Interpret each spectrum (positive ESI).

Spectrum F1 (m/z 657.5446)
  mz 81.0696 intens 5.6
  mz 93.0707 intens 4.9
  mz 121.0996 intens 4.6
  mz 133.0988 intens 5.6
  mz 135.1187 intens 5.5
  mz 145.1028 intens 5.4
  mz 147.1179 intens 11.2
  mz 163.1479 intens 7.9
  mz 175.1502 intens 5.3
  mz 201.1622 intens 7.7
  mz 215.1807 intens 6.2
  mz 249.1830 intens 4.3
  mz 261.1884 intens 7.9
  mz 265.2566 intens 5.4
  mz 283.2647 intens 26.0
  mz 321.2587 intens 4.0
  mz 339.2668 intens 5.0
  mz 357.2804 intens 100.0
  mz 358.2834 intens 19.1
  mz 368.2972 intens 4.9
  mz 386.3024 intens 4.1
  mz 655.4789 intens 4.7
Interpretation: Ion formula probably C42H73O5+. The call may need more than this one scan. Confidence 0.56. Observed at 7.4 min.
Possible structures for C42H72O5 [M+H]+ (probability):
CCCCCCCCC=CCCCCCCCC(=O)OC1CCC2(C)C(CCC3C2CC(O)C2(C)C(C(C)CCC(=O)O)CCC32)C1: 15%
CCCCCCCCC=CCCCCCCCC(=O)OC1CCC2(C)C(C1)CC(O)C1C2CCC2(C)C(C(C)CCC(=O)O)CCC12 (in silico): 4%
none of these: 81%

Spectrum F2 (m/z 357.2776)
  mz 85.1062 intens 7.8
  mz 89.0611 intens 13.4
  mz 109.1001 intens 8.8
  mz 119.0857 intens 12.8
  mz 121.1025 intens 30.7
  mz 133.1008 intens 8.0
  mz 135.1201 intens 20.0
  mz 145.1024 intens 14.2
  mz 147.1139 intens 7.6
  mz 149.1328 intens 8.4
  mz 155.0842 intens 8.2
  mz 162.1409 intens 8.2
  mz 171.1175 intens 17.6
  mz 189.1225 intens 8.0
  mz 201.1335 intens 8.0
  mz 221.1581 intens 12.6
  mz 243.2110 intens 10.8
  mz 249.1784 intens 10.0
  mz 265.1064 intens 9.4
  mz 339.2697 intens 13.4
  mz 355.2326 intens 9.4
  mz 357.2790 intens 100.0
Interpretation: By mass alone: 171.1175 C13H15+, 149.1328 C11H17+, 119.0857 C9H11+. No confident formula. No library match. Observed at 7.4 min.

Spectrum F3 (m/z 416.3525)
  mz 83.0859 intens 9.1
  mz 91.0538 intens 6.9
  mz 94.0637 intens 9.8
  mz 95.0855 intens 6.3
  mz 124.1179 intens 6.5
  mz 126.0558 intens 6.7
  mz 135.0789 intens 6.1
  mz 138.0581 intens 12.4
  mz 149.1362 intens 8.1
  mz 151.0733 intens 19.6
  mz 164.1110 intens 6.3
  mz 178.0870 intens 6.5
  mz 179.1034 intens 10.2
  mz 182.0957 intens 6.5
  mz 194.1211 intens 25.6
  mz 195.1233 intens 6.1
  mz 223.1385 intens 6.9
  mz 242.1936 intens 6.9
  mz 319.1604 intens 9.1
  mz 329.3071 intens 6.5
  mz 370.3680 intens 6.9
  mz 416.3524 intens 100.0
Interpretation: By mass alone: 126.0558 C6H8NO2+, 95.0855 C7H11+, 83.0859 C6H11+. No confident formula. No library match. Observed at 7.4 min.

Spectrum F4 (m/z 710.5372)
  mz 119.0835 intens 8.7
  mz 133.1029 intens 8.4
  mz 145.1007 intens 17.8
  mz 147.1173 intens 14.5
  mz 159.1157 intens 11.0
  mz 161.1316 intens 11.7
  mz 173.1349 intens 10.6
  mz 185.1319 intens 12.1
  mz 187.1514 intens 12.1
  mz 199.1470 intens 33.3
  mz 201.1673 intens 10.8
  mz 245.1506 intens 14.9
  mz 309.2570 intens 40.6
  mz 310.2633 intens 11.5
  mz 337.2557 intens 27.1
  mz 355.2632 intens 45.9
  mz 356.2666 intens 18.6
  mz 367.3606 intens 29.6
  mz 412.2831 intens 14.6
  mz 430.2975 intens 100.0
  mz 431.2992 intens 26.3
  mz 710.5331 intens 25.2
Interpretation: By mass alone: 147.1173 C11H15+. No confident formula. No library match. Observed at 7.5 min.

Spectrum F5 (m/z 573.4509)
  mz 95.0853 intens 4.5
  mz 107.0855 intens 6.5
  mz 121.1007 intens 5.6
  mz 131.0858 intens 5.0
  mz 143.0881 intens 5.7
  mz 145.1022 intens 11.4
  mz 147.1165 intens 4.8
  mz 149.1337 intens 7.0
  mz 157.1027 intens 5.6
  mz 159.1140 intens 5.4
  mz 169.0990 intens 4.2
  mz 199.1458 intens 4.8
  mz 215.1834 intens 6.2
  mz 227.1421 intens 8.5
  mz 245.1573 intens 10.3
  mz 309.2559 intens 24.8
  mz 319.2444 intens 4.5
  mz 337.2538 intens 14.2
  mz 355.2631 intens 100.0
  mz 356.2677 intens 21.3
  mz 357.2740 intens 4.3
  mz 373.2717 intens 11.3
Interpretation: By mass alone: 145.1022 C11H13+, 131.0858 C10H11+, 107.0855 C8H11+. No confident formula. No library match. Observed at 7.5 min.

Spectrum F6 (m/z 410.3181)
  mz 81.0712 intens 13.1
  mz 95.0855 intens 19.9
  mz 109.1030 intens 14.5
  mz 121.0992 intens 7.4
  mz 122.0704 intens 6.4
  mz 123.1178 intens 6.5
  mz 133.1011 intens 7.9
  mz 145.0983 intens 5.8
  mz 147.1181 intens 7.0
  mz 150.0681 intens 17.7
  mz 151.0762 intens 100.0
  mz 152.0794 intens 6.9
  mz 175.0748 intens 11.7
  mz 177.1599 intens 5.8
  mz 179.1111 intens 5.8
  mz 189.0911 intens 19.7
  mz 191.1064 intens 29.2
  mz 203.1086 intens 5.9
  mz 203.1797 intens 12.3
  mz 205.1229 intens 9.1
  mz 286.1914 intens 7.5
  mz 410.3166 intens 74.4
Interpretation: By mass alone: 151.0762 C9H11O2+, 123.1178 C9H15+, 95.0855 C7H11+. Ranked ion formulas (unconfirmed): C24H45NO2P+ (score 0.08, explains 42%). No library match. Observed at 7.6 min.

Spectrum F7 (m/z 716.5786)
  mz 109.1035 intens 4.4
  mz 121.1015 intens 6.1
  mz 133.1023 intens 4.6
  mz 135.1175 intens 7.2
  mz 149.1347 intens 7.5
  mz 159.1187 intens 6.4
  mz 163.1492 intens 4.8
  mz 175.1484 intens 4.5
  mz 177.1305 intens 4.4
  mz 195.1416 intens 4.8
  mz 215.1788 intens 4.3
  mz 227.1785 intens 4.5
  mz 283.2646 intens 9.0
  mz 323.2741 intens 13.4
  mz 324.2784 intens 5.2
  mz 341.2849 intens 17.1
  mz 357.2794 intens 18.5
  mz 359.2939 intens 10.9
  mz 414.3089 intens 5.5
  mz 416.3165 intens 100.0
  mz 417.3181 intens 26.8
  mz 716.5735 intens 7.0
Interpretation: By mass alone: 135.1175 C10H15+, 121.1015 C9H13+. No confident formula. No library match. Observed at 7.6 min.

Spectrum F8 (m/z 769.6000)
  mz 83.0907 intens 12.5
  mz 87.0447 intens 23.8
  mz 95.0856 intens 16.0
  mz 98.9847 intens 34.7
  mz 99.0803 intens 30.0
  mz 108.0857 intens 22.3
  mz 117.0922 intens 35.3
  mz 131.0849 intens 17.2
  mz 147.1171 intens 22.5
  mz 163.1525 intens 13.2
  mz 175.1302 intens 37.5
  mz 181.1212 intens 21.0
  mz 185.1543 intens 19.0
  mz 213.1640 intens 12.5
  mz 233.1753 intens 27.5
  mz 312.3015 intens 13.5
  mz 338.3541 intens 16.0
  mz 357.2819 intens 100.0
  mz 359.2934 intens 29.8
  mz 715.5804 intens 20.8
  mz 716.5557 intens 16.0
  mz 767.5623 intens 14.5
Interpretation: By mass alone: 147.1171 C11H15+, 95.0856 C7H11+, 87.0447 C4H7O2+. No confident formula. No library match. Observed at 7.6 min.

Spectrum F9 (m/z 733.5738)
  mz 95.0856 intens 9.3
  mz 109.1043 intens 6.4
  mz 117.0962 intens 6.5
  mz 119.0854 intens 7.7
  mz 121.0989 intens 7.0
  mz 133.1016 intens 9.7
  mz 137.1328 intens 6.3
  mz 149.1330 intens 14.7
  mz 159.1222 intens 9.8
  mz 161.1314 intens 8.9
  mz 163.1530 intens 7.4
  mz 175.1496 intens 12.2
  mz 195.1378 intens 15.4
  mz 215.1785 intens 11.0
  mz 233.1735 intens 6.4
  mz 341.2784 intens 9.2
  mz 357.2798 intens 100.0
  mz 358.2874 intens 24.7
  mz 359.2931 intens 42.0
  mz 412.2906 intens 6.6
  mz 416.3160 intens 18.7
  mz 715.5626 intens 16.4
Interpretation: By mass alone: 149.1330 C11H17+, 133.1016 C10H13+, 95.0856 C7H11+. No confident formula. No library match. Observed at 7.6 min.

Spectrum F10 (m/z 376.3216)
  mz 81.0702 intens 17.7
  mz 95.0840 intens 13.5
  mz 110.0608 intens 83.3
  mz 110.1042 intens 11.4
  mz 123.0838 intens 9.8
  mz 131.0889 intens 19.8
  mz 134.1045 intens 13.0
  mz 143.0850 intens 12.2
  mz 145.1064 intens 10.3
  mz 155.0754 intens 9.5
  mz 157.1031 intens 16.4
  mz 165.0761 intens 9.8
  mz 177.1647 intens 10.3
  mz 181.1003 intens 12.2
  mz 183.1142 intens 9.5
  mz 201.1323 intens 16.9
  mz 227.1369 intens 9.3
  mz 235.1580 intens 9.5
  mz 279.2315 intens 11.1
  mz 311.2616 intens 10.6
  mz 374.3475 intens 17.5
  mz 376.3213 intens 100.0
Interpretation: Ion C24H42NO2+, likely [M+H]+ of C24H41NO2; structure open. Observed at 7.6 min.

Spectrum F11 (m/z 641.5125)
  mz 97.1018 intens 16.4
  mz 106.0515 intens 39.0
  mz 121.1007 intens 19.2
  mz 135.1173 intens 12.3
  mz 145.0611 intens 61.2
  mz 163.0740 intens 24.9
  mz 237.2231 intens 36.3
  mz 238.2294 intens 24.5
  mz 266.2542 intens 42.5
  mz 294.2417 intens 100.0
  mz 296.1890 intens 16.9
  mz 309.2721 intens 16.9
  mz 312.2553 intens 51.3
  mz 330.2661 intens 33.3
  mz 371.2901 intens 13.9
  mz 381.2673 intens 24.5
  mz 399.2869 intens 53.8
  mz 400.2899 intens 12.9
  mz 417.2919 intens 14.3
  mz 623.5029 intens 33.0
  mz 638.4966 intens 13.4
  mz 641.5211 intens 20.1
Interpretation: Losses from the precursor: H2O to 623.5029. Ion formula probably C36H69N2O7+. A better scan would help confirm this. Observed at 7.7 min.

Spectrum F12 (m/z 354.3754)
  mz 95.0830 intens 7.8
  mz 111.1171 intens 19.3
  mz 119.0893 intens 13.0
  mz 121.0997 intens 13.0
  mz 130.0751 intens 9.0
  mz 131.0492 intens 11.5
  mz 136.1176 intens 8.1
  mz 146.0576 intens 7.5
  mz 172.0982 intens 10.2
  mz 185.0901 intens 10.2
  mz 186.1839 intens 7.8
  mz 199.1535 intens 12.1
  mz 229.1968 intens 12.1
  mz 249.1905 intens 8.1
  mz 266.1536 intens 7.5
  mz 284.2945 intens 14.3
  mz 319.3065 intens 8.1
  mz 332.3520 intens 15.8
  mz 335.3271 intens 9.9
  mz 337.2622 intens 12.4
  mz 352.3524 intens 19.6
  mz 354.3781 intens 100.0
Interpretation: By mass alone: 131.0492 C9H7O+, 111.1171 C8H15+. No confident formula. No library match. Observed at 7.7 min.

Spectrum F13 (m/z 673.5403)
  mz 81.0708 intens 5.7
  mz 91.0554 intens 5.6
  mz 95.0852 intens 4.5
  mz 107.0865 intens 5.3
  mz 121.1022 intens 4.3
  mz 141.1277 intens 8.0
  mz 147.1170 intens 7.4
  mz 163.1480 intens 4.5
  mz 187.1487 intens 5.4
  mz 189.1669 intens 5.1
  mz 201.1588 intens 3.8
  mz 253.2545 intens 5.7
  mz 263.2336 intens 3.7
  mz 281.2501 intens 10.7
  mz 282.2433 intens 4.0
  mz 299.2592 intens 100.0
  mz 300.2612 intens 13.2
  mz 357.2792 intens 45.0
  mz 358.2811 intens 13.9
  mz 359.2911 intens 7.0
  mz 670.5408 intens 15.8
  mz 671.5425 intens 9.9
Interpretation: [M+H]+ of C42H72O6; a weak lead is CCCCCCCCC=CCCCCCCCC(=O)OC1CCC2(C)C(C1)CC(O)C1C2CC(O)C2(C)C(C(C)CCC(=O)O)CCC12 or something close to it. Confidence 0.57. Observed at 7.7 min.

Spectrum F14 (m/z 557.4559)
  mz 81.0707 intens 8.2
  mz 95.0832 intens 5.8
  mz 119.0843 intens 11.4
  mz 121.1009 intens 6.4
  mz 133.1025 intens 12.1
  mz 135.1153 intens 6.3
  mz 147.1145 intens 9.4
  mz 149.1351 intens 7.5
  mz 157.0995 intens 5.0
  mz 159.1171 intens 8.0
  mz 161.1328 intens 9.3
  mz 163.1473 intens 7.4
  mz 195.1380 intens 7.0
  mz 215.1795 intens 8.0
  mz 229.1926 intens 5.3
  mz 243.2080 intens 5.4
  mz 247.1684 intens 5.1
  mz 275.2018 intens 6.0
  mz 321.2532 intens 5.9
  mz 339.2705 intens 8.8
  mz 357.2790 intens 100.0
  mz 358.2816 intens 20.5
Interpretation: Composition C36H61O4+; not identified further. Observed at 7.8 min.

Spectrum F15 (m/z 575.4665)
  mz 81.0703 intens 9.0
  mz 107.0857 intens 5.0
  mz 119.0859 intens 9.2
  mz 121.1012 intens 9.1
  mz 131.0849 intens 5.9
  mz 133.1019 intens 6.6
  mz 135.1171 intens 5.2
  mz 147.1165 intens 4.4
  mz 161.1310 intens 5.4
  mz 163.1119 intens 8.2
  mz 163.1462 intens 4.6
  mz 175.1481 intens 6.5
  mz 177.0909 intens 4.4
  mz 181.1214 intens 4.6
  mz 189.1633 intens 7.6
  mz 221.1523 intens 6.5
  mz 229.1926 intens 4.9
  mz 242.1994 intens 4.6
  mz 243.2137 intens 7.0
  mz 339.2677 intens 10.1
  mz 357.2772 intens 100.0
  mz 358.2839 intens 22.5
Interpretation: Ion formula probably C36H63O5+. The call may need more than this one scan. Observed at 7.8 min.

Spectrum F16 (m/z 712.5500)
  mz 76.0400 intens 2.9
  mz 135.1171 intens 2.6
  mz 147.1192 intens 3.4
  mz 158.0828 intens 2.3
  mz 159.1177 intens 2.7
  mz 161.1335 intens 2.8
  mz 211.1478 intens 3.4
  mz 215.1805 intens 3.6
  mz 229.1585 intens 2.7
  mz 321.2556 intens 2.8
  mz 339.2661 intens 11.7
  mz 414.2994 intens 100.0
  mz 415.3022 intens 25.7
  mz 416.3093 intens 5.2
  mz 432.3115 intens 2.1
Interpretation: Ion formula probably C44H74NO6+. A better scan would help confirm this. Confidence 0.87. Observed at 7.8 min.

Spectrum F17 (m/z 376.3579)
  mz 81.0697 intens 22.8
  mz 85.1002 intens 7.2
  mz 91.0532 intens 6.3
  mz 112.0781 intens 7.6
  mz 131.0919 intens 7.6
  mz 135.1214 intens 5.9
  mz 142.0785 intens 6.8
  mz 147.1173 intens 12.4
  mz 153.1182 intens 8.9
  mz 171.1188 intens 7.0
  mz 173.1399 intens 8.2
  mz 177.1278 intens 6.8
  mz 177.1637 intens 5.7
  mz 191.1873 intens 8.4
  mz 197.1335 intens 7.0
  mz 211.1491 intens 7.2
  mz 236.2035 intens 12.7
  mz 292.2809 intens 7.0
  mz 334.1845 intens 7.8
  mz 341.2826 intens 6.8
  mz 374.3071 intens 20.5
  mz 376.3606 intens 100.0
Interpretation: Peaks explained: 177.1637 C13H21+, 177.1278 C12H17O+, 147.1173 C11H15+, 81.0697 C6H9+. Ion formula probably C25H46NO+. Observed at 7.8 min.

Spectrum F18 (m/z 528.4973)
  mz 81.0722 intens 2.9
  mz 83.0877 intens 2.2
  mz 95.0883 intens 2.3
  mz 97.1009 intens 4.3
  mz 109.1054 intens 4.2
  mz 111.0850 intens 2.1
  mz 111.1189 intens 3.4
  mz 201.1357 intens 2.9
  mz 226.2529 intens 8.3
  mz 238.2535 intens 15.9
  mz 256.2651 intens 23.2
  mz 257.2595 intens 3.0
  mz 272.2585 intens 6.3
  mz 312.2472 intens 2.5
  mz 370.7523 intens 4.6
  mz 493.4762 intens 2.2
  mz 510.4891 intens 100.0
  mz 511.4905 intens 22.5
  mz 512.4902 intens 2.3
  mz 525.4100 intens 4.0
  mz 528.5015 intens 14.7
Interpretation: Losses from the precursor: H2O to 510.4891. A weak lead: Cer 32:0;O3, C32H65NO4, [M+H]+. Confidence 0.53. Observed at 7.9 min.

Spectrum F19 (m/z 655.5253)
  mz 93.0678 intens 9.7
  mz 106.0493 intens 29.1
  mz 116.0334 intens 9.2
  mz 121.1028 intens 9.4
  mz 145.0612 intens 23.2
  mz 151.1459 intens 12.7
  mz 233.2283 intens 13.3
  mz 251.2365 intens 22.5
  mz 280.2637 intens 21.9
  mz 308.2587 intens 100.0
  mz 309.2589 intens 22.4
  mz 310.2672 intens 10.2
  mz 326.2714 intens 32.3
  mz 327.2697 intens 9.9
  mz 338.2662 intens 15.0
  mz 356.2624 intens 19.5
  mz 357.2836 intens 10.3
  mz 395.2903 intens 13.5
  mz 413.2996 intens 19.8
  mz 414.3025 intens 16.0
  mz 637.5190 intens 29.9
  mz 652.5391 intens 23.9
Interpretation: Fragments: 637.5190 C37H69N2O6+, 326.2714 C19H36NO3+, 309.2589 C23H33+, 280.2637 C18H34NO+, 145.0612 C5H9N2O3+, 106.0493 C3H8NO3+. Ion C37H71N2O7+, likely [M+H]+ of C37H70N2O7; structure open. Observed at 7.9 min.

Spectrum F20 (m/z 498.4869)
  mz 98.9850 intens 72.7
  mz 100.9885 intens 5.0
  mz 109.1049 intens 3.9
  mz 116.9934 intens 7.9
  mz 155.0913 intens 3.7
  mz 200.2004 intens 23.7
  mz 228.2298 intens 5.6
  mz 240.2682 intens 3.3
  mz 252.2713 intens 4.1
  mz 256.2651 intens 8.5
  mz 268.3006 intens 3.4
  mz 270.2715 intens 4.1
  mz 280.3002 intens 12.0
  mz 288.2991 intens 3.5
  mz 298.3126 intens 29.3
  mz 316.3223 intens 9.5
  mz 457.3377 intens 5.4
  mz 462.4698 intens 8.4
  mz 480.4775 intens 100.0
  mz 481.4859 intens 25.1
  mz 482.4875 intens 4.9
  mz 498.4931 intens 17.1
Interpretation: Losses from the precursor: H2O to 480.4775. Composition C31H64NO3+; not identified further. Observed at 8.0 min.

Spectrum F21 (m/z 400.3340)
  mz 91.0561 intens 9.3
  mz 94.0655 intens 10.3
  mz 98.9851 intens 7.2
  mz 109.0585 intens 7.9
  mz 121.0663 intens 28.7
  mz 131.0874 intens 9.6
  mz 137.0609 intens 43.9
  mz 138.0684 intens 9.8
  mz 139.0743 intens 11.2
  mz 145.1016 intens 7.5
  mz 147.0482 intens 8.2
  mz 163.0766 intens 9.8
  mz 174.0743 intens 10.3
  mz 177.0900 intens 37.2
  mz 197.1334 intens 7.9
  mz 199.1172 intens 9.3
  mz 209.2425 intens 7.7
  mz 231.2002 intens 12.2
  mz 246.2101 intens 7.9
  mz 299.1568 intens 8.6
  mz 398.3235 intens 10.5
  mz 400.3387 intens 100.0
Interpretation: By mass alone: 145.1016 C11H13+, 94.0655 C6H8N+. No confident formula. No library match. Observed at 8.0 min.

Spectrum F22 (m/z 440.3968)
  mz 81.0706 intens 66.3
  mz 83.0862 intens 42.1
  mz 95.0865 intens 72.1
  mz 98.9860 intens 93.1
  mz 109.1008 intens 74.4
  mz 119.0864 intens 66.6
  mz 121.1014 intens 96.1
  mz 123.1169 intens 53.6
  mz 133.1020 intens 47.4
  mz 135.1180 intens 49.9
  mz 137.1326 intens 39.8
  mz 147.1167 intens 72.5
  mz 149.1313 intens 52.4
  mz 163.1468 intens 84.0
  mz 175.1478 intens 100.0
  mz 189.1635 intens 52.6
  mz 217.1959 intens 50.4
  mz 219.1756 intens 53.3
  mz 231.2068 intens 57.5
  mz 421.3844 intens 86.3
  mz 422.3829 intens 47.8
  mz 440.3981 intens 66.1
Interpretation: By mass alone: 121.1014 C9H13+, 119.0864 C9H11+, 81.0706 C6H9+. No confident formula. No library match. Observed at 8.1 min.

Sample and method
Source: Homo sapiens
Mass spectrometer: maXis
Preparation in this study: Fecal samples extracted with ethanol; C18 reversed-phase UPLC on a Bruker maXis Impact, positive-mode LC-MS/MS.
Study design: Fecal samples from American Gut Project participants, a subset chosen for high or low plant consumption.
Extract: ethanol
Method: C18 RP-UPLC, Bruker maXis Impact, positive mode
Material: feces
Study: AGP high/low plant consumption subset
Keywords: fecal, human
